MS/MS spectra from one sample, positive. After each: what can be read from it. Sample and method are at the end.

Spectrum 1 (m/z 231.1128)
158.096 999 C11H12N+ loss of C2H3NO2
86.096 369
188.071 293 C11H10NO2+ loss of C2H5N
203.023 252
214.086 241 C13H12NO2+ loss of NH3
84.960 228
72.081 205 C4H10N+
130.065 204 C9H8N+ indolylmethyl (quinolinium)
84.081 190 C5H10N+
208.955 185
168.081 183 C12H10N+ loss of CH5NO2
70.065 171 C4H8N+
129.102 154
231.113 154 C13H15N2O2+ (precursor)
192.911 120
146.060 113 C9H8NO+ loss of C4H7NO
56.965 88
175.028 87
157.017 85
185.012 82
210.921 80
144.081 79 C10H10N+ loss of C3H5NO2
75.044 75 C3H7O2+
154.065 68 C11H8N+ loss of C2H7NO2
221.034 59
102.970 57
74.024 53 C2H4NO2+
84.045 49 C4H6NO+
226.966 48
212.128 47
57.070 47 C4H9+
116.071 46 C5H10NO2+
159.102 41
87.100 36
74.060 36
102.055 35
Which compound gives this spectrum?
[M+H]+ of C13H14N2O2, probably Tetrahydroharman-3-carboxylic acid, CC1NC(C(=O)O)Cc2c1[nH]c1ccccc21. Class: Harmala alkaloids. (p = 0.86). RT = 1.8 min.
Ranked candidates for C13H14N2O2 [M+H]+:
Tetrahydroharman-3-carboxylic acid, CC1NC(C(=O)O)Cc2c1[nH]c1ccccc21: 0.86
something else: 0.14

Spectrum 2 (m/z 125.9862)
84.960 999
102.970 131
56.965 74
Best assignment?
Reads as calcium adduct ion (CaC3H4NO2+). (p = 0.65). RT = 1.8 min

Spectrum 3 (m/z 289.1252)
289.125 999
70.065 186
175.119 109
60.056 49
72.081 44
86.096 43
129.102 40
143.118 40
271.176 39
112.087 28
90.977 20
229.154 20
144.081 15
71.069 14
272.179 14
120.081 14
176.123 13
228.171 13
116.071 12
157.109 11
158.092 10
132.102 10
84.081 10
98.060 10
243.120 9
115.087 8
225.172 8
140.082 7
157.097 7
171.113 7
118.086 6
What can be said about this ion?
Ranked ion formulas (unconfirmed): C9H17N6O5+ 0.13. By mass alone: 158.092 C6H12N3O2+, 143.118 C7H15N2O+, 129.102 C6H13N2O+, 120.081 C8H10N+, 116.071 C5H10NO2+, 112.087 C5H10N3+, 86.096 C5H12N+, 84.081 C5H10N+, 72.081 C4H10N+, 70.065 C4H8N+. Possible markers: 86.096 (leucine or isoleucine immonium), 70.065 (proline immonium). RT = 1.8 min

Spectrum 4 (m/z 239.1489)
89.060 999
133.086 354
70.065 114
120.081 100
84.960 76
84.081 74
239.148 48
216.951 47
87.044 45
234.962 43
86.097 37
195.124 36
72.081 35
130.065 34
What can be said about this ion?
By mass alone: 120.081 C8H10N+, 89.060 C4H9O2+, 84.081 C5H10N+, 70.065 C4H8N+. Possible markers: 89.060 (polyethylene glycol unit). RT = 1.8 min

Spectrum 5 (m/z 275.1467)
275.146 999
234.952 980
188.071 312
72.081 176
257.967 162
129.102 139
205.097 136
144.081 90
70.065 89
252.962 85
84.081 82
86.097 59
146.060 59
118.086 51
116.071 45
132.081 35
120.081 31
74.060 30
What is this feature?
By mass alone: 129.102 C6H13N2O+, 118.086 C5H12NO2+, 86.097 C5H12N+, 84.081 C5H10N+, 72.081 C4H10N+, 70.065 C4H8N+. RT = 1.8 min

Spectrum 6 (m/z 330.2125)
87.044 999 C4H7O2+
116.071 752 C5H10NO2+
187.144 703
89.060 375 C4H9O2+
70.065 363 C4H8N+
175.097 263 C8H15O4+
86.096 221 C5H12N+
131.070 203 C6H11O3+
133.086 181
101.071 128
215.139 125
129.102 114
84.081 102 C5H10N+
239.149 98 C10H23O6+ loss of C3H9NO2
72.081 89 C4H10N+
74.060 88 C3H8NO+
154.086 75 C8H12NO2+
163.096 65 C7H15O4+
84.044 59 C4H6NO+
186.124 56
143.118 55
59.050 52 C3H7O+
263.147 52
103.075 50 C5H11O2+
207.123 47
177.112 45 C8H17O4+
147.113 43
188.148 38
121.086 33
117.074 31
Which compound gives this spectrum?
Best ion formula, uncertain: C13H32NO8+. Another ion of the same compound would help confirm this. (p = 0.77). RT = 1.8 min

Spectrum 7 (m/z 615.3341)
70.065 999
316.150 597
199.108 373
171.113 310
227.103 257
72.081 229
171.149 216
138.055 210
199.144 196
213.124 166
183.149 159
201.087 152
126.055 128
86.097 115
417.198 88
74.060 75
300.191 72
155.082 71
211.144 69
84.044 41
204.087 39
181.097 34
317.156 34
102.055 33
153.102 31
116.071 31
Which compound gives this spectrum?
Ranked ion formulas (unconfirmed): C27H47N6O10+ 0.14. By mass alone: 171.149 C9H19N2O+, 171.113 C8H15N2O2+, 86.097 C5H12N+, 74.060 C3H8NO+, 72.081 C4H10N+, 70.065 C4H8N+. Possible markers: 70.065 (proline immonium). RT = 1.8 min

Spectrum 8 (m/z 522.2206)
478.197 999
126.055 633 C6H8NO2+
522.224 359 C23H32N5O9+ (precursor)
70.065 322 C4H8N+
188.071 214 C11H10NO2+
84.045 212 C4H6NO+
72.081 210 C4H10N+
138.055 192 C7H8NO2+
116.071 187 C5H10NO2+
136.075 169 C8H10NO+
130.065 142 C9H8N+
319.138 135 C14H23O8+
244.097 135 C14H14NO3+
479.196 131
302.112 87 C15H16N3O4+
327.135 81 C18H19N2O4+
285.087 78 C15H13N2O4+
129.066 73 C5H9N2O2+
309.123 69 C18H17N2O3+
86.096 67 C5H12N+
434.208 67
287.093 62 C17H11N4O+
365.151 61 C21H21N2O4+
85.028 59 C4H5O2+
101.071 57 C4H9N2O+
391.170 49 C16H27N2O9+
74.060 49 C3H8NO+
204.087 44
84.081 44 C5H10N+
282.114 41 C17H16NO3+
144.066 39
329.195 38
89.060 37
117.074 36
129.103 35
What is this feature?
Best ion formula, uncertain: C23H32N5O9+. This scan alone may not settle the call. (p = 0.57). RT = 1.9 min.
Ranked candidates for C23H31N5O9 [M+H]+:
CC(=O)NC1C(NC(=O)CC(N)C(=O)NC(Cc2c[nH]c3ccccc23)C(=O)O)OC(CO)C(O)C1O (in silico): 0.11
something else: 0.89

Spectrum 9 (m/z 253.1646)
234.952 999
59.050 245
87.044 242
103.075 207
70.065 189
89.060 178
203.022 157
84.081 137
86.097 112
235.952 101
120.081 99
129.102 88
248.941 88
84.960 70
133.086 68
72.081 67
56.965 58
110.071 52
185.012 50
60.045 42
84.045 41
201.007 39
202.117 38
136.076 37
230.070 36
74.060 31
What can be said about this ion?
By mass alone: 129.102 C6H13N2O+, 120.081 C8H10N+, 110.071 C5H8N3+, 103.075 C5H11O2+, 89.060 C4H9O2+, 86.097 C5H12N+, 84.081 C5H10N+, 72.081 C4H10N+, 70.065 C4H8N+, 59.050 C3H7O+. Possible markers: 89.060 (polyethylene glycol unit), 70.065 (proline immonium). RT = 1.9 min

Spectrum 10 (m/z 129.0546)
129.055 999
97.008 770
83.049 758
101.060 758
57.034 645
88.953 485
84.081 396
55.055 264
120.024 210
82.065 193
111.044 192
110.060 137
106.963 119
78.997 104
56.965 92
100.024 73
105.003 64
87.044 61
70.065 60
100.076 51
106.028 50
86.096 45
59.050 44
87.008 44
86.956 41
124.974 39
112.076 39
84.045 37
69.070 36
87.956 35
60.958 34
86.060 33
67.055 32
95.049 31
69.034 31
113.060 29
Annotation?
Neutral losses: H2O to 111.044, CO to 101.060, CH2O2 to 83.049, C2H2O3 to 55.055. By mass alone: 111.044 C6H7O2+, 101.060 C5H9O2+, 87.044 C4H7O2+, 87.008 C3H3O3+, 83.049 C5H7O+, 59.050 C3H7O+, 57.034 C3H5O+, 55.055 C4H7+. RT = 1.9 min

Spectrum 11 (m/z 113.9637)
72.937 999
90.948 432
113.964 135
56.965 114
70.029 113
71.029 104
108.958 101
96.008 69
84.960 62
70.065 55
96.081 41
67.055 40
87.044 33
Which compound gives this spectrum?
Reads as iron adduct ion (FeC2H4NO+). (p = 0.97). RT = 1.9 min

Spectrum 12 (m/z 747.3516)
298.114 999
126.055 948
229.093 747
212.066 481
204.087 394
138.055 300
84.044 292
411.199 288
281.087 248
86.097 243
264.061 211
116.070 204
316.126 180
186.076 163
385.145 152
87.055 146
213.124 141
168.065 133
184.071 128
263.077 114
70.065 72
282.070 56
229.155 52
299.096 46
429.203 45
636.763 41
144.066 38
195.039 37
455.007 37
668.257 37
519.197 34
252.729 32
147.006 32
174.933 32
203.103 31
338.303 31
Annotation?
By mass alone: 138.055 C7H8NO2+, 126.055 C6H8NO2+, 116.070 C5H10NO2+, 87.055 C3H7N2O+, 86.097 C5H12N+, 84.044 C4H6NO+, 70.065 C4H8N+. Possible markers: 84.044 (glutamate or glutamine fragment). RT = 1.9 min

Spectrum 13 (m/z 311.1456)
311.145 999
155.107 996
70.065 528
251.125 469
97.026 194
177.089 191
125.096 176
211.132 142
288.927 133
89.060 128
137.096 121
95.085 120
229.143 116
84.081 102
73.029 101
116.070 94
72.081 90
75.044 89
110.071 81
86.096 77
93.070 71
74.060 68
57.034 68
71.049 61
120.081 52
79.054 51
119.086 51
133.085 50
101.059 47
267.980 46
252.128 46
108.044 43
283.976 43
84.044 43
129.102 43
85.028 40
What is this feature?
Neutral losses: C2H4O2 to 251.125. By mass alone: 155.107 C9H15O2+, 137.096 C9H13O+, 120.081 C8H10N+, 119.086 C9H11+, 116.070 C5H10NO2+, 95.085 C7H11+, 93.070 C7H9+, 89.060 C4H9O2+, 86.096 C5H12N+, 84.081 C5H10N+, 79.054 C6H7+, 75.044 C3H7O2+, 74.060 C3H8NO+, 73.029 C3H5O2+, 72.081 C4H10N+, 71.049 C4H7O+, 70.065 C4H8N+, 57.034 C3H5O+. Possible markers: 70.065 (proline immonium). RT = 1.9 min

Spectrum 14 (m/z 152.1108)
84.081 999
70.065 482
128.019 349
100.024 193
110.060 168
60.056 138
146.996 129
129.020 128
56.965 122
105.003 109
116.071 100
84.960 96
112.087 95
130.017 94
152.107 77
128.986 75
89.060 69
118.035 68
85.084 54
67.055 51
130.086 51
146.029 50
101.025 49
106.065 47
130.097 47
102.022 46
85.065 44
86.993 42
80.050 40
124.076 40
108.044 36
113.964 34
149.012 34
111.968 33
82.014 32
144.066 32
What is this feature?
Unassigned. RT = 1.9 min

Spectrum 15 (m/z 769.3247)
126.055 999 C6H8NO2+
70.065 559 C4H8N+
273.134 541
301.129 492
84.044 277 C4H6NO+
159.091 272 C10H11N2+
204.087 269 C8H14NO5+
138.055 207 C7H8NO2+
130.065 173 C9H8N+
256.107 148 C14H14N3O2+
420.189 146 C19H26N5O6+
402.177 136
183.149 129 C10H19N2O+
168.066 123 C8H10NO3+
142.061 120 C5H8N3O2+
289.117 112
86.097 105 C5H12N+
98.060 61 C5H8NO+
199.087 60 C12H11N2O+
283.118 56
284.102 55 C15H14N3O3+
169.076 55 C11H9N2+
186.076 49 C8H12NO4+
132.081 49 C9H10N+
211.145 45 C11H19N2O2+
403.163 44
239.082 43 C14H11N2O2+
144.065 39
Annotation?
Best ion formula, uncertain: C33H49N6O15+. (p = 0.59). RT = 1.9 min

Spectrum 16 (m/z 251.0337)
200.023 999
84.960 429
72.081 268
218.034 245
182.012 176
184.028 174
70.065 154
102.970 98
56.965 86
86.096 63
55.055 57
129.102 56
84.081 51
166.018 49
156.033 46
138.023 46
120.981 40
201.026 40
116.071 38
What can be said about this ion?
Reads as calcium adduct ion (CaC9H11N2O4+). (p = 0.64). RT = 1.9 min

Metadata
Sample origin: Homo sapiens
Acquired on: Q Exactive
Study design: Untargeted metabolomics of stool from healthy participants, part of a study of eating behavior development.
Extract: ethanol-water (9:1)
Material: stool
Method: C18 RP-UHPLC, Q Exactive, positive mode
Clinical group: healthy
Title: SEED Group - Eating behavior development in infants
Tags: Metabolomics
Repository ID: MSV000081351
